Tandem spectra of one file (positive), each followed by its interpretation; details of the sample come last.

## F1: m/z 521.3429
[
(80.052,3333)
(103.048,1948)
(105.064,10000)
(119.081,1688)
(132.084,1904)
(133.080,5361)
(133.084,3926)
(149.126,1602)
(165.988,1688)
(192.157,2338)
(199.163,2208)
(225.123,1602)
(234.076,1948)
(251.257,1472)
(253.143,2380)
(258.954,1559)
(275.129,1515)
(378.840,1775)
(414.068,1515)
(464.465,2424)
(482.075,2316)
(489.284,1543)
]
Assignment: Likely multiply charged ion. Another ion of the same compound would help confirm this. RT 710 s. CE 15.

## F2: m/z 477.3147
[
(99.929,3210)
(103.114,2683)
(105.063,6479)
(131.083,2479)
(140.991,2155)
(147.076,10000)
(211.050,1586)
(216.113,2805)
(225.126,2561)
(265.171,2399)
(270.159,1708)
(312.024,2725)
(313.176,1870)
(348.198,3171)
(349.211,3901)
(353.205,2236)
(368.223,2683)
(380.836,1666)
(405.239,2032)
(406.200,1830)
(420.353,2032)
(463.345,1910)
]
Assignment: Likely multiply charged ion. Another ion of the same compound would help confirm this. RT 710 s. CE 15.

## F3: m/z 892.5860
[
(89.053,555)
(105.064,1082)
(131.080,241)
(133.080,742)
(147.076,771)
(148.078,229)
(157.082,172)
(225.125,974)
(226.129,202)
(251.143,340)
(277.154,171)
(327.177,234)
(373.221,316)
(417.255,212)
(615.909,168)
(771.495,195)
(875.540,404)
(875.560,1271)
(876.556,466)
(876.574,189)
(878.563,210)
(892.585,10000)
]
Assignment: Neutral losses: NH3 to 875.560. RT 711 s. CE 15.

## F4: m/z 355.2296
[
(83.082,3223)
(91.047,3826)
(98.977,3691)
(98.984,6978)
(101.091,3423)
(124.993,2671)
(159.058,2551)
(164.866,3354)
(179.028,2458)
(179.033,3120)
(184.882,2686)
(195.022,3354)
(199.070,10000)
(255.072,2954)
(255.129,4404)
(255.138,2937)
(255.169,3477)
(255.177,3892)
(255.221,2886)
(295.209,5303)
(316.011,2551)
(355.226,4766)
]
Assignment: Neutral losses: C2H4O2 to 295.209. RT 712 s. CE 15.

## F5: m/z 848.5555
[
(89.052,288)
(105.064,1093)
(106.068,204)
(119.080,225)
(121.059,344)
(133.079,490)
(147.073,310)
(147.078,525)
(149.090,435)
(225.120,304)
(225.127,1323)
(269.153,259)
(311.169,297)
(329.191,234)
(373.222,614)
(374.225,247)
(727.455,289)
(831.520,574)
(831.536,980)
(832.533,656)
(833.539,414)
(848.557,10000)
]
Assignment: No annotation. RT 713 s. CE 15.

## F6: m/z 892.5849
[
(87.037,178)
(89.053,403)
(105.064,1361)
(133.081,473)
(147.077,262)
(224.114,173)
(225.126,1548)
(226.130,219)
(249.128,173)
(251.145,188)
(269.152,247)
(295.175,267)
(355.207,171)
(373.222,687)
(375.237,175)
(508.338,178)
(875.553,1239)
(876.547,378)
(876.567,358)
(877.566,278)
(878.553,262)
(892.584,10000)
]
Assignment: Neutral losses: NH3 to 875.553. RT 714 s. CE 15.

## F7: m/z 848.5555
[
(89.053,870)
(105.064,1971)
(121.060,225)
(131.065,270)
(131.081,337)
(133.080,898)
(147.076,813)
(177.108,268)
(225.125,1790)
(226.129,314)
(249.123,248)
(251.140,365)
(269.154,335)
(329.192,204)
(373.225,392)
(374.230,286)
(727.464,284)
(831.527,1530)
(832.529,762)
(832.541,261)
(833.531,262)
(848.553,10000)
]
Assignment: Neutral losses: NH3 to 831.527. RT 714 s. CE 15.

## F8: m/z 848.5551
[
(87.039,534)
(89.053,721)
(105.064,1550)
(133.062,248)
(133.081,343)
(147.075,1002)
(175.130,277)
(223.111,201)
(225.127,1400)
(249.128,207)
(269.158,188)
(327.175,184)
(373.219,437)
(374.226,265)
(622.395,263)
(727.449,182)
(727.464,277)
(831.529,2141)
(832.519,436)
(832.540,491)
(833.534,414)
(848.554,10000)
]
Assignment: Neutral losses: NH3 to 831.529. RT 716 s. CE 15.

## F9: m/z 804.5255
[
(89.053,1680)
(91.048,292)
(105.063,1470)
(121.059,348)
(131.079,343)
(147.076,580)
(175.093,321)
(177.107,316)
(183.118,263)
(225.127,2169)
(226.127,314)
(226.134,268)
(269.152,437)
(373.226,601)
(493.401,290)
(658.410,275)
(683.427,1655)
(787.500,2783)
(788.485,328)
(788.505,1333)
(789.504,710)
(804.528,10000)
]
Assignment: Neutral losses: NH3 to 787.500. RT 717 s. CE 15.

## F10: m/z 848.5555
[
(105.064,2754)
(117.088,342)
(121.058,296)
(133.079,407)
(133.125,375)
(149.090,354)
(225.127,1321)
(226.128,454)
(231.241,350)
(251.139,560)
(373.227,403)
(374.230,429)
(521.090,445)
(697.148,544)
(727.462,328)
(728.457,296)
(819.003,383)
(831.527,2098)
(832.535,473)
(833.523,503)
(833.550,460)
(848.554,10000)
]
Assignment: Neutral losses: NH3 to 831.527. RT 717 s. CE 15.

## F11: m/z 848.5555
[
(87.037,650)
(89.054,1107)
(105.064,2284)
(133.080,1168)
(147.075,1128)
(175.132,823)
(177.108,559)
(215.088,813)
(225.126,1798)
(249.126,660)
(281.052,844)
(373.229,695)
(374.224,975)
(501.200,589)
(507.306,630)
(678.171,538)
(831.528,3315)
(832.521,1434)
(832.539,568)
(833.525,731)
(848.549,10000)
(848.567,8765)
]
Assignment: Neutral losses: NH3 to 831.528. RT 718 s. CE 15.

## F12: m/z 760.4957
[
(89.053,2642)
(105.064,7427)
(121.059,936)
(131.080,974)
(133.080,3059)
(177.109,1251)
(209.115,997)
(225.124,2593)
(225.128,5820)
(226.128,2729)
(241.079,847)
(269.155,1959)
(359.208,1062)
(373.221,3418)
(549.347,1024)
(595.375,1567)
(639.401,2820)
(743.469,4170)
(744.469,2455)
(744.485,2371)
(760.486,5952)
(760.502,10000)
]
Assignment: Neutral losses: NH3 to 743.469. RT 718 s. CE 15.

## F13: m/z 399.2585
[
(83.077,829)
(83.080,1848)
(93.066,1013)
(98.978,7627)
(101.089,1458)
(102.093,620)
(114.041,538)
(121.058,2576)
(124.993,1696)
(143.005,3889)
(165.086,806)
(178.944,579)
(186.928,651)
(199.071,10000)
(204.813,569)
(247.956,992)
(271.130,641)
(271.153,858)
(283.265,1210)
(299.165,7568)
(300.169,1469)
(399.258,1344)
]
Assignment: Tentative composition C19H35N4O5+. The call may need more than this one scan. RT 721 s. CE 15.

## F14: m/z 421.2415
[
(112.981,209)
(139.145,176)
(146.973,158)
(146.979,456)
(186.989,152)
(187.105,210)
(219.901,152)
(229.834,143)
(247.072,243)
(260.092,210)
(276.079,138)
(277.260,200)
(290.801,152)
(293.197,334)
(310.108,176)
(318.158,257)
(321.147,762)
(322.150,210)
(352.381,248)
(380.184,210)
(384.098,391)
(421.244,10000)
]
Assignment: Tentative composition C19H34N4NaO5+. The call may need more than this one scan. RT 723 s. CE 15.

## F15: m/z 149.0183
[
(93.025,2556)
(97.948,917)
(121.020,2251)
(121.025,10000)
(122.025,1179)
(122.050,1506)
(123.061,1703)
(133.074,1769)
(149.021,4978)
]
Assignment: Candidate ion formulas, none certain: C3H5N2O5+ (26% of fragment height). RT 723 s. CE 15.

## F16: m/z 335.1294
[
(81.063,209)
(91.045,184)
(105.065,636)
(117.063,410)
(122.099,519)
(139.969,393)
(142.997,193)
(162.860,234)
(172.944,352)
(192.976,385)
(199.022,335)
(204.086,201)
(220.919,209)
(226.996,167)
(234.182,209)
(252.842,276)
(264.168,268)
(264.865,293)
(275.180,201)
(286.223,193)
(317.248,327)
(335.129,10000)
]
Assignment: Unassigned. RT 725 s. CE 15.

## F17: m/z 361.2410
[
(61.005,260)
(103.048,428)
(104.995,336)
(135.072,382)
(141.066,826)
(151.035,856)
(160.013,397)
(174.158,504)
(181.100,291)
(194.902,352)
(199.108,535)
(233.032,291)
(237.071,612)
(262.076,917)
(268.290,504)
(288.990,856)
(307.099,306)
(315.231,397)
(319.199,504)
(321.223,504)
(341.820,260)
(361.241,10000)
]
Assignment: Not annotated. RT 727 s. CE 15.

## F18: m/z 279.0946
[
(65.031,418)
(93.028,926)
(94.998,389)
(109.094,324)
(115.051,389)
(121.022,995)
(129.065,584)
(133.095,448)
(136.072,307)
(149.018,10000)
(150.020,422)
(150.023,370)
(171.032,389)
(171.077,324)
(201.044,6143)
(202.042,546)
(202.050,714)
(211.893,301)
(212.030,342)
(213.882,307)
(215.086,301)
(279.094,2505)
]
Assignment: Ion formula C18H16OP+; adduct and structure open. A better scan would help confirm this. Much of the strong signal is not assigned to this ion. RT 728 s. CE 15.

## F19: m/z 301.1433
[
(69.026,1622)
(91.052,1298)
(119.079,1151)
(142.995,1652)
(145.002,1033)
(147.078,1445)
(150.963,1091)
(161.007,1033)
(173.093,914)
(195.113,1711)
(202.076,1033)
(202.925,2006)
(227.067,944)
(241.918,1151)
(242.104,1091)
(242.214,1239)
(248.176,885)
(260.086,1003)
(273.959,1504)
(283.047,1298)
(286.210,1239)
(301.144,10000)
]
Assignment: No annotation. RT 731 s. CE 15.

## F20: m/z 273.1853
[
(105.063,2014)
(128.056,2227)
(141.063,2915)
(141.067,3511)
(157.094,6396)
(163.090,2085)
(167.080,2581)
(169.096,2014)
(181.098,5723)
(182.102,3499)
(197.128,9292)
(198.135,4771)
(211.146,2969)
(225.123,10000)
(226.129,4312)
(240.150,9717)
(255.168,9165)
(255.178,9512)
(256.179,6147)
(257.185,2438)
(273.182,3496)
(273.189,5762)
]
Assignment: Tentative composition C18H25O2+. Much of the strong signal is not assigned to this ion. RT 736 s. CE 15.

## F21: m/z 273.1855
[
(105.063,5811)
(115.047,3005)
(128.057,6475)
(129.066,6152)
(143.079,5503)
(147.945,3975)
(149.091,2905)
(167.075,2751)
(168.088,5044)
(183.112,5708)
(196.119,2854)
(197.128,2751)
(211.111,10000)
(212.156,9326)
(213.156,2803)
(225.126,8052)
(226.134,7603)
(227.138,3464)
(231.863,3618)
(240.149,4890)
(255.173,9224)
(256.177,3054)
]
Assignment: [M+H]+ of C18H24O2; a weak lead is Galaxolidone, CC1COC(=O)c2cc3c(cc21)C(C)(C)C(C)C3(C)C or something close to it. Much of the strong signal is not assigned to this ion. RT 738 s. CE 15.

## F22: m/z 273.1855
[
(105.065,782)
(129.066,1445)
(141.063,1088)
(155.080,1345)
(157.098,1565)
(169.094,1086)
(183.115,1185) = C14H15+ (C4H10O2 lost)
(197.129,3232)
(198.142,1263)
(201.044,919)
(211.102,1323)
(211.109,3408) = C15H15O+ (C3H10O lost)
(211.117,984)
(212.112,1287)
(220.172,1140)
(225.126,3521) = C16H17O+ (C2H8O lost)
(226.132,2874)
(227.138,867)
(240.151,2228)
(255.172,10000) = C18H23O+ (H2O lost)
(256.179,2330)
(273.184,1837) = precursor
]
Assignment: Tentatively Galaxolidone, CC1COC(=O)c2cc3c(cc21)C(C)(C)C(C)C3(C)C (C18H24O2, [M+H]+). RT 738 s. CE 15.
Ranked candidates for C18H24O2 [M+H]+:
Galaxolidone, CC1COC(=O)c2cc3c(cc21)C(C)(C)C(C)C3(C)C: 0.54
not listed: 0.46

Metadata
Instrument: Waters SYNAPT G2-S
